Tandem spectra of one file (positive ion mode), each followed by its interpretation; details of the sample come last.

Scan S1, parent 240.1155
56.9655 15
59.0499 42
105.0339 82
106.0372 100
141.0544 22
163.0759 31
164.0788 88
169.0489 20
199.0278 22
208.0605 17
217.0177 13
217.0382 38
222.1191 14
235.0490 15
By mass alone: 59.0499 C3H7O+. Observed at 90 s.

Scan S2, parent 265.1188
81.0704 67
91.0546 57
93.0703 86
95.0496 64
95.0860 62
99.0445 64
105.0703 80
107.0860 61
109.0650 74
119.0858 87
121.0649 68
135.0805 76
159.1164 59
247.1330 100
The ion is C13H17N2O4+. A better scan would help confirm this. Estimated probability 0.98. Observed at 90 s.
Fragment ions: 81.0704 = C6H9+; 91.0546 = C7H7+; 93.0703 = C7H9+; 95.0496 = C6H7O+; 95.0860 = C7H11+; 99.0445 = C5H7O2+; 105.0703 = C8H9+; 107.0860 = C8H11+; 109.0650 = C7H9O+; 119.0858 = C9H11+; 121.0649 = C8H9O+; 135.0805 = C9H11O+; 159.1164 = C12H15+

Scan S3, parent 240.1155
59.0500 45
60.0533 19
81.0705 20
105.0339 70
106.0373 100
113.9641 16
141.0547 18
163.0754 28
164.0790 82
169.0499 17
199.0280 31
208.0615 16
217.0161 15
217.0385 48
By mass alone: 81.0705 C6H9+, 59.0500 C3H7O+. Observed at 91 s.

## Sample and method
Source given for the study: chemicals
MS platform: Q Exactive Plus
Preparation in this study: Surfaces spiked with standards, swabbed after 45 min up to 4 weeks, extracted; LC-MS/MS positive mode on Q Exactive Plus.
Sample: time: 10080 min; dose: 0.001 uM; setting: Metal surface; material: cyclobenzaprine
Data set: Swabbing Project Massive Documents data
Tags: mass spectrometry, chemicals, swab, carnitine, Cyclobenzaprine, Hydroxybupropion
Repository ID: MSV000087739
